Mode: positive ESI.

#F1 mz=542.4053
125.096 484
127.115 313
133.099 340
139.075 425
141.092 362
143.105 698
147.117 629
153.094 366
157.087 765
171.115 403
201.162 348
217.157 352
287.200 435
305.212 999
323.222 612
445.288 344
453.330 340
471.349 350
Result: Best ion formula, uncertain: C30H56NO7+. tR 5.7 min.

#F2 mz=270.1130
115.054 166 C9H7+ (C7H9NO3 lost)
141.071 47 C11H9+ (C5H7NO3 lost)
148.110 79
152.070 86 C8H10NO2+ (C8H6O lost)
165.070 345 C13H9+ (C3H7NO3 lost)
167.073 200 C12H9N+•
168.081 62 C12H10N+ (C4H6O3 lost)
180.081 307 C13H10N+ (C3H6O3 lost)
181.087 132
182.095 999
183.102 101
184.110 86
210.091 348 C14H12NO+ (C2H4O2 lost)
211.093 42
242.120 65
Result: C16H16NO3+; most likely C16H15NO3 as [M+H]+. No structure assigned. (p = 0.93). tR 5.8 min.

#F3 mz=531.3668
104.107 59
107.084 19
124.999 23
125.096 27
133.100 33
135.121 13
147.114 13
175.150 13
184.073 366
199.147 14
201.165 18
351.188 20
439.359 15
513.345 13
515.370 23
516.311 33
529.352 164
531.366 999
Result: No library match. Formula: undetermined. Fragments with one fitting formula: 133.100 C10H13+, 125.096 C8H13O+, 104.107 C5H14NO+. tR 6.0 min.

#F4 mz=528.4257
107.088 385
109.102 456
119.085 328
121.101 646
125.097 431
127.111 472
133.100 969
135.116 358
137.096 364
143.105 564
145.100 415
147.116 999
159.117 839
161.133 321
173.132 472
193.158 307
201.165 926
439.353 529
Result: Best ion formula, uncertain: C30H58NO6+. The call may need more than this one scan. tR 6.1 min.

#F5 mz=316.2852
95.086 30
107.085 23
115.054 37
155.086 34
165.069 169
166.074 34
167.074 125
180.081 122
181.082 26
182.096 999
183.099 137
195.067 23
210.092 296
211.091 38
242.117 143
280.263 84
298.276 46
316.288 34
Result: Best ion formula, uncertain: C18H38NO3+. The call may need more than this one scan. Some main peaks are unassigned, so the spectrum may be mixed. tR 6.2 min.

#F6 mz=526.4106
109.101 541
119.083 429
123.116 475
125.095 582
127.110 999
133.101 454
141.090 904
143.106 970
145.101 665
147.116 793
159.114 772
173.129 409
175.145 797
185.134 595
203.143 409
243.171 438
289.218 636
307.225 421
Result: Best ion formula, uncertain: C30H56NO6+. tR 6.4 min.

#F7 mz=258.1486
79.055 64 C6H7+ (C10H13NO2 lost)
103.055 105 C8H7+ (C8H13NO2 lost)
105.070 999 C8H9+ (C8H11NO2 lost)
106.073 45
108.044 43 C6H6NO+ (C10H14O lost)
117.068 62
152.061 31
167.082 38
169.091 78
182.096 98 C13H12N+ (C3H8O2 lost)
184.111 287 C13H14N+ (C3H6O2 lost)
185.118 47
194.099 39
212.107 192 C14H14NO+ (C2H6O lost)
Result: C16H20NO2+; most likely C16H19NO2 as [M+H]+. No structure assigned. (p = 0.83). tR 6.5 min.

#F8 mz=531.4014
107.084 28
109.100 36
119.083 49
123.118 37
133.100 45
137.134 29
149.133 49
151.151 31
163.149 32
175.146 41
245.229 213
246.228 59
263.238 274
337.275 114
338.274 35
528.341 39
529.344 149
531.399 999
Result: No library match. Formula: undetermined. Fragments with one fitting formula: 163.149 C12H19+, 149.133 C11H17+. tR 7.2 min.

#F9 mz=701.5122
95.085 35
109.102 29
123.115 31
155.009 29
183.042 80 C5H12O5P+
239.237 65 C16H31O+
263.240 60
313.275 126
314.274 44
319.265 28
335.265 28
337.276 47
346.286 37
573.491 34
575.504 999 C37H67O4+ (C2H7O4P lost)
576.509 382
577.511 76
699.487 26
Result: [M+H]+ of C39H73O8P; a weak lead is 1-palmitoyl-2-linoleoyl-glycero-3-phosphoethanol, CCCCCC=CCC=CCCCCCCCC(=O)OC(COC(=O)CCCCCCCCCCCCCCC)COP(=O)(O)OCC or something close to it. (p = 0.55). tR 7.7 min.
Candidates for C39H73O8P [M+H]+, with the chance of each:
1-palmitoyl-2-linoleoyl-glycero-3-phosphoethanol, CCCCCC=CCC=CCCCCCCCC(=O)OC(COC(=O)CCCCCCCCCCCCCCC)COP(=O)(O)OCC: 55%
CCCCCC=CCC=CCCCCCCCC(=O)OCC(COP(=O)(O)OCC)OC(=O)CCCCCCCCCCCCCCC: 13%
CCCCCC=CCC=CCCCCCCCC(=O)OC(COC(=O)C(C)CCCCCCCCCCCCC)COP(=O)(O)OCC: 3%
none of these: 29%

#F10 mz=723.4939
95.085 93 C7H11+
135.116 40 C10H15+
148.998 999 C2H7NaO4P+
150.002 38
167.006 62
184.075 50
443.259 47
467.252 179 C23H41NaO6P+
575.502 352
576.507 209
577.518 75
597.486 531
598.487 182
599.490 105
600.511 54
721.445 38
721.487 47
723.493 763
Result: [M+Na]+ of C39H73O8P; a weak lead is CCCCCC=CCC=CCCCCCCCC(=O)OCC(COP(=O)(O)OCC)OC(=O)CCCCCCCCCCCCCCC or something close to it. Likely class: Glycerophospholipids. (p = 0.53). tR 8.1 min.
Candidates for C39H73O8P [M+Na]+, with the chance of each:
1-palmitoyl-2-linoleoyl-glycero-3-phosphoethanol, CCCCCC=CCC=CCCCCCCCC(=O)OC(COC(=O)CCCCCCCCCCCCCCC)COP(=O)(O)OCC: 30%
CCCCCC=CCC=CCCCCCCCC(=O)OCC(COP(=O)(O)OCC)OC(=O)CCCCCCCCCCCCCCC: 20%
CCCCCC=CCC=CCCCCCCCC(=O)OC(COC(=O)C(C)CCCCCCCCCCCCC)COP(=O)(O)OCC: 4%
none of these: 46%

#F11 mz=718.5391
97.098 36
109.102 48
137.131 42
148.997 170
183.043 54 C5H12O5P+
239.238 47 C16H31O+
256.815 32
263.234 61
264.245 32
313.273 60 C19H37O3+
337.270 29
549.485 52
575.505 999 C37H67O4+ (C2H10NO4P lost)
576.507 375
577.510 66
597.485 151 C32H70O7P+ (C7H7NO lost)
615.524 32
715.461 33
Result: Likely 1-palmitoyl-2-linoleoyl-glycero-3-phosphoethanol, CCCCCC=CCC=CCCCCCCCC(=O)OC(COC(=O)CCCCCCCCCCCCCCC)COP(=O)(O)OCC or a close isomer (C39H73O8P, [M+NH4]+). (p = 0.90). tR 8.3 min.
Candidates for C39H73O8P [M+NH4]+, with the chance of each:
1-palmitoyl-2-linoleoyl-glycero-3-phosphoethanol, CCCCCC=CCC=CCCCCCCCC(=O)OC(COC(=O)CCCCCCCCCCCCCCC)COP(=O)(O)OCC: 34%
CCCCCC=CCC=CCCCCCCCC(=O)OCC(COP(=O)(O)OCC)OC(=O)CCCCCCCCCCCCCCC: 8%
none of these: 58%

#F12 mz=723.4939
95.084 38
148.997 999 C2H7NaO4P+
167.008 89 C2H9NaO5P+
239.236 57 C16H31O+
263.235 57 C16H32NaO+
443.253 78 C21H41NaO6P+
461.263 53 C21H43NaO7P+
467.251 164 C23H41NaO6P+
549.493 65
575.503 347
576.508 224
577.509 80
597.485 566
598.489 317
599.494 96
615.498 49
721.481 48
723.495 793 C39H73NaO8P+ (precursor)
Result: [M+Na]+ of C39H73O8P; a weak lead is CCCCCC=CCC=CCCCCCCCC(=O)OCC(COP(=O)(O)OCC)OC(=O)CCCCCCCCCCCCCCC or something close to it. Likely class: Glycerophospholipids. (p = 0.53). tR 8.6 min.
Candidates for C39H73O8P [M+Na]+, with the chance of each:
1-palmitoyl-2-linoleoyl-glycero-3-phosphoethanol, CCCCCC=CCC=CCCCCCCCC(=O)OC(COC(=O)CCCCCCCCCCCCCCC)COP(=O)(O)OCC: 30%
CCCCCC=CCC=CCCCCCCCC(=O)OCC(COP(=O)(O)OCC)OC(=O)CCCCCCCCCCCCCCC: 20%
CCCCCC=CCC=CCCCCCCCC(=O)OC(COC(=O)C(C)CCCCCCCCCCCCC)COP(=O)(O)OCC: 4%
none of these: 46%

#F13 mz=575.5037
81.071 72
95.085 150 C7H11+
109.102 157 C8H13+
121.101 54 C9H13+
123.116 84 C9H15+
133.101 92 C10H13+
163.148 84 C12H19+
239.239 103
263.234 110
575.504 999 C37H67O4+ (precursor)
Result: C37H67O4+; most likely C37H68O5 as [M+H-H2O]+. No structure assigned. (p = 0.70). tR 9.0 min.

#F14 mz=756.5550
146.982 111
184.074 999 C5H15NO4P+
185.075 97
549.490 66
571.465 67
575.505 180 C37H67O4+ (C5H12NO4P lost)
695.462 130
754.538 142
756.557 61 C42H79NO8P+ (precursor)
Result: C42H79NO8P+; most likely C42H78NO8P as [M+H]+. No structure assigned. Likely class: Glycerophospholipids. (p = 0.84). tR 9.5 min.

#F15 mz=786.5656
146.985 56 C4H4O4P+
184.074 999 C5H15NO4P+
185.076 136
313.276 36
333.278 307 C22H37O2+
334.286 59
389.305 162 C25H41O3+
575.501 46 C37H67O4+
599.502 55 C39H67O4+ (C4H14NO5P lost)
601.523 102 C42H67NO+•
645.545 675 C41H73O5+ (C2H8NO4P lost)
646.546 289
647.544 50
782.553 36
783.181 66
783.567 85
784.183 43
784.583 121
Result: Best ion formula, uncertain: C43H81NO9P+. (p = 0.83). tR 9.9 min.

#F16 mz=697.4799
95.085 54 C7H11+
109.101 36
123.116 45 C9H15+
183.040 38
223.064 58
239.238 85 C16H31O+
263.236 60 C18H31O+
299.060 64
313.275 88
337.273 40
355.069 101
359.028 51
371.099 30
429.088 29
573.489 44 C37H65O4+ (C2H5O4P lost)
575.503 999 C37H67O4+ (C2H3O4P lost)
576.505 228
599.507 53
Result: C39H70O8P+; most likely C39H69O8P as [M+H]+. No structure assigned. Likely class: Glycerophospholipids. A better scan would help confirm this. (p = 0.88). tR 10.0 min.

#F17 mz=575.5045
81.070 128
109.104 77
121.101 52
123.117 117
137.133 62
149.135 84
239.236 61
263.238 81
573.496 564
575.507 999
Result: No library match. Formula: undetermined. Fragments with one fitting formula: 137.133 C10H17+, 123.117 C9H15+, 121.101 C9H13+, 81.070 C6H9+. tR 10.0 min.

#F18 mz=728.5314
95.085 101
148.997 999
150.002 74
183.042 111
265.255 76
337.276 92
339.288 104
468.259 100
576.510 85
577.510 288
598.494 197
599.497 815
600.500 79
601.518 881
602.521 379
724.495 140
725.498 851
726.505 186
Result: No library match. Formula: undetermined. Fragments with one fitting formula: 95.085 C7H11+. tR 10.3 min.

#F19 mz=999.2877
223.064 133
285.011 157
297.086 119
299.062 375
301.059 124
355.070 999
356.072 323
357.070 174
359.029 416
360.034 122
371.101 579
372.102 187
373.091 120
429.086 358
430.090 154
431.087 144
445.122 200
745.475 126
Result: Likely siloxane background ion. (p = 0.95). tR 11.9 min.

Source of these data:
Source given for the study: food metagenome
MS platform: maXis
Method: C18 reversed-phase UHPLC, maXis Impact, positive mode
Extract: ethanol
Material: tomato
Project: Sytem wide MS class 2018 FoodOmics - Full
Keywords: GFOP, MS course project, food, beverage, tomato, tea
